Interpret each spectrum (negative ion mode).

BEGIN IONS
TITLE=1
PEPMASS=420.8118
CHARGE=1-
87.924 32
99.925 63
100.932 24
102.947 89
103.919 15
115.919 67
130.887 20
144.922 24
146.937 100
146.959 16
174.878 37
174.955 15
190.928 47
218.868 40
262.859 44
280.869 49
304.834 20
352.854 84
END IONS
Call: Reads as inorganic or metal-containing ion. (p = 0.80) The spectrum may be mixed. Observed at 70 s. CE 40.

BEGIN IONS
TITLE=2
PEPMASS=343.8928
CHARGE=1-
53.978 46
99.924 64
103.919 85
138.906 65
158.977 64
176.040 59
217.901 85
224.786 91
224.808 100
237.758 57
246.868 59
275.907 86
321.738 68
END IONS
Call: Reads as inorganic or metal-containing ion. (p = 0.65). Observed at 70 s. CE 40.

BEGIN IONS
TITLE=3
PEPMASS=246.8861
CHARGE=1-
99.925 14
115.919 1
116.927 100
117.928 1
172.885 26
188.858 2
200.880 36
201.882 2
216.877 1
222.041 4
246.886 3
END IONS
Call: Reads as inorganic or metal-containing ion. (p = 0.80). Observed at 70 s. CE 40.

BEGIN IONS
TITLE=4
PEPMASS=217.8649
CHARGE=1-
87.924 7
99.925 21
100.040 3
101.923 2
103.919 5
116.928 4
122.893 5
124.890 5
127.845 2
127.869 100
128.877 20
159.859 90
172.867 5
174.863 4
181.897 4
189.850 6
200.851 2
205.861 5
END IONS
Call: Reads as inorganic or metal-containing ion. (p = 0.80). Observed at 70 s. CE 40.

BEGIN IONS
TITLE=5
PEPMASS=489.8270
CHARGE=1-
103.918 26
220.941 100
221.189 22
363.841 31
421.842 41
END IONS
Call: Reads as inorganic or metal-containing ion. (p = 0.65). Observed at 70 s. CE 40.

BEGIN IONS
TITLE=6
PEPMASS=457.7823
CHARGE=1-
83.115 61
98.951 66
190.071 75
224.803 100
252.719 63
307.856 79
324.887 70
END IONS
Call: Reads as inorganic or metal-containing ion. (p = 0.65). Observed at 70 s. CE 40.

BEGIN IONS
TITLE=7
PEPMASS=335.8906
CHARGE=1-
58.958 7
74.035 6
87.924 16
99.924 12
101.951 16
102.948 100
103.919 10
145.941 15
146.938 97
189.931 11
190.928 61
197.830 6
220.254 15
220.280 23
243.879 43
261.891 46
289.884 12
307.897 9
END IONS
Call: Reads as inorganic or metal-containing ion. (p = 0.80). Observed at 71 s. CE 40.

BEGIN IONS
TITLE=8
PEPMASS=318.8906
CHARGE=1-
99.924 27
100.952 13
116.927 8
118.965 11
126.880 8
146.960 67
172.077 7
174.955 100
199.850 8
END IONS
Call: Reads as inorganic or metal-containing ion. (p = 0.80). Observed at 71 s. CE 40.

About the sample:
Organism: Edwardsiella tarda
Mass spectrometer: Agilent 6470A
Strain: ATCC 15947
Treatment: exogenous L-arginine
Medium: M9 minimal medium
Time: 5 h
Material: Bacterial cells
Run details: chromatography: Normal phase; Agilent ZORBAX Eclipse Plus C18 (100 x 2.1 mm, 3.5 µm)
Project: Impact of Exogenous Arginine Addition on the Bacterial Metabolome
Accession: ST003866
